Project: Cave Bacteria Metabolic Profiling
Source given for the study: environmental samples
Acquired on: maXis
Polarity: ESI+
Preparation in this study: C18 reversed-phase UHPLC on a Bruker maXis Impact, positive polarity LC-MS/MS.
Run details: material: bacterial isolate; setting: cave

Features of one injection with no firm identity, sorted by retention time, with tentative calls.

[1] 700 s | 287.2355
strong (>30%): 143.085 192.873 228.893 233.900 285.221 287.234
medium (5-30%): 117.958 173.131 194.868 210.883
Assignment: Fragment formulas: 173.131 C13H17+, 143.085 C11H11+. Tentative composition C20H31O+. Some main peaks are unassigned, so the spectrum may be mixed.

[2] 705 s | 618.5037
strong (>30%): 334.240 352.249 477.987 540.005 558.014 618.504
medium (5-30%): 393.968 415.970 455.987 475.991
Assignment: Composition C36H69NNaO5+; not identified further. Another ion of the same compound would help confirm this. Some main peaks are unassigned, so the spectrum may be mixed.

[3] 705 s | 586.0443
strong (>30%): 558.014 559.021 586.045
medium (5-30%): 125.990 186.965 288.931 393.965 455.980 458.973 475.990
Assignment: Neutral losses: C2H4 to 558.014. Tentative formulas, best first: C15H23N3NaO16P2+ 0.09. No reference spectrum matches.

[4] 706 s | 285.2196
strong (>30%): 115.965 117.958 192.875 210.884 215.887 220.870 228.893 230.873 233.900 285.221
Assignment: Formula: undetermined. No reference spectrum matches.

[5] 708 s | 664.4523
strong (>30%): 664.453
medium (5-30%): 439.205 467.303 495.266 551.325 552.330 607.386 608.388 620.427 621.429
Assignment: Neutral losses: C4H8 to 608.388. Formula: undetermined. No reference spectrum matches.

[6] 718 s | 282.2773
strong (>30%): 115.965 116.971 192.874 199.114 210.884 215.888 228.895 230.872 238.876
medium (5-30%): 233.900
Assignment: Formula: undetermined. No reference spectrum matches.

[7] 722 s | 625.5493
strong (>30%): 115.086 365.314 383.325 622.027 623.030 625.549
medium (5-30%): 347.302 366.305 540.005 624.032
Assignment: Main product ions: 383.325 C22H43N2O3+, 365.314 C22H41N2O2+, 115.086 C5H11N2O+. Composition C37H73N2O5+; not identified further. Some main peaks are unassigned, so the spectrum may be mixed.

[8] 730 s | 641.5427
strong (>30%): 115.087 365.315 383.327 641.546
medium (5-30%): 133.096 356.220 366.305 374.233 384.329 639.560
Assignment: Fragments: 383.327 C22H43N2O3+, 365.315 C22H41N2O2+, 133.096 C5H13N2O2+, 115.087 C5H11N2O+. C37H73N2O6+; most likely C37H72N2O6 as [M+H]+. No structure assigned. Confidence 0.79.
Chance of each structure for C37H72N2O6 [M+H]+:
CC(C)CCCCCCCCCCCC(CC(=O)NC(CCCN)C(=O)O)OC(=O)CC(O)CCCCCCCCCC(C)C (in silico): 0.10
CC(C)CCCCCCCCCCCC(O)CC(=O)NC(CCCN)C(=O)OC(CCCCCCCCCC(C)C)CC(=O)O (in silico): 0.04
not listed: 0.86

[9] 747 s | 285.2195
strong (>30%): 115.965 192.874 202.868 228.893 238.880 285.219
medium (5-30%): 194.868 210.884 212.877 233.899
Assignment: Formula: undetermined. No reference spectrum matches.

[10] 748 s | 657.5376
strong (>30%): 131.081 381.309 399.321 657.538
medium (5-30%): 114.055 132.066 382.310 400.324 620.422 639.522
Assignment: Peaks explained: 399.321 C22H43N2O4+, 381.309 C22H41N2O3+, 132.066 C5H10NO3+, 131.081 C5H11N2O2+, 114.055 C5H8NO2+. Tentative composition C37H73N2O7+. Confidence 0.81.

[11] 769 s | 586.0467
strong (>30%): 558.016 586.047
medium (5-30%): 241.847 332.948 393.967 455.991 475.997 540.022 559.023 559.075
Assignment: Neutral losses: C2H4 to 558.016. Tentative formulas, best first: C15H23N3NaO16P2+ 0.12. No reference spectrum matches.

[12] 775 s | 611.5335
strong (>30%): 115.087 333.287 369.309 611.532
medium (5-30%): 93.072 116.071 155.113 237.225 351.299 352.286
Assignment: Main product ions: 369.309 C21H41N2O3+, 351.299 C21H39N2O2+, 115.087 C5H11N2O+. [M+H]+ of C36H70N2O5; a weak lead is NAOrn 15:0/16:0, CCCCCCCCCCCCCCC(=O)OC(CCCCCCCC)CCCCCCC(=O)NC(CCCN)C(=O)O or something close to it. Class: Carboxylic acids and derivatives. Confidence 0.65.
Chance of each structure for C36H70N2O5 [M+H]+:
5-amino-2-(9-decanoyloxyhenicosanoylamino)pentanoic acid, CCCCCCCCCCCCC(CCCCCCCC(=O)NC(CCCN)C(=O)O)OC(=O)CCCCCCCCC: 0.10
NAOrn 15:0/16:0, CCCCCCCCCCCCCCC(=O)OC(CCCCCCCC)CCCCCCC(=O)NC(CCCN)C(=O)O: 0.07
5-amino-2-(9-undecanoyloxyicosanoylamino)pentanoic acid, CCCCCCCCCCCC(CCCCCCCC(=O)NC(CCCN)C(=O)O)OC(=O)CCCCCCCCCC: 0.05
5-amino-2-(9-dodecanoyloxynonadecanoylamino)pentanoic acid, CCCCCCCCCCCC(=O)OC(CCCCCCCCCC)CCCCCCCC(=O)NC(CCCN)C(=O)O: 0.05
5-amino-2-(9-tridecanoyloxyoctadecanoylamino)pentanoic acid, CCCCCCCCCCCCC(=O)OC(CCCCCCCCC)CCCCCCCC(=O)NC(CCCN)C(=O)O: 0.04
not listed: 0.69

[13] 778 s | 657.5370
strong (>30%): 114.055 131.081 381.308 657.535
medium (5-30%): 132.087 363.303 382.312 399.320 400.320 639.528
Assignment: Neutral losses: H2O to 639.528. Fragment formulas: 381.308 C22H41N2O3+, 131.081 C5H11N2O2+, 114.055 C5H8NO2+. Tentative composition C37H73N2O7+. Confidence 0.81.

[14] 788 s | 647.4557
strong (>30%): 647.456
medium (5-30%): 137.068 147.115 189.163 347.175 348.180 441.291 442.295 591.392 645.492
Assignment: Neutral losses: C4H8 to 591.392. C42H64O3P+; most likely C42H63O3P as [M+H]+. No structure assigned. Class: Benzene and substituted derivatives. This scan alone may not settle the call. Confidence 0.92.
Chance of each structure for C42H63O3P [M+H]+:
Irgafos 168, CC(C)(C)c1ccc(OP(Oc2ccc(C(C)(C)C)cc2C(C)(C)C)Oc2ccc(C(C)(C)C)cc2C(C)(C)C)c(C(C)(C)C)c1: 0.24
tris(3,5-ditert-butylphenyl) phosphite, CC(C)(C)c1cc(OP(Oc2cc(C(C)(C)C)cc(C(C)(C)C)c2)Oc2cc(C(C)(C)C)cc(C(C)(C)C)c2)cc(C(C)(C)C)c1: 0.05
not listed: 0.71

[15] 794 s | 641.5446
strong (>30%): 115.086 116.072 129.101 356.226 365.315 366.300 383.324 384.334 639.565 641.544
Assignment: C37H73N2O6+; most likely C37H72N2O6 as [M+H]+. No structure assigned. Confidence 0.79.
Chance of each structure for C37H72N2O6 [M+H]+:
CC(C)CCCCCCCCCCCC(CC(=O)NC(CCCN)C(=O)O)OC(=O)CC(O)CCCCCCCCCC(C)C (in silico): 0.10
CC(C)CCCCCCCCCCCC(O)CC(=O)NC(CCCN)C(=O)OC(CCCCCCCCCC(C)C)CC(=O)O (in silico): 0.04
not listed: 0.86
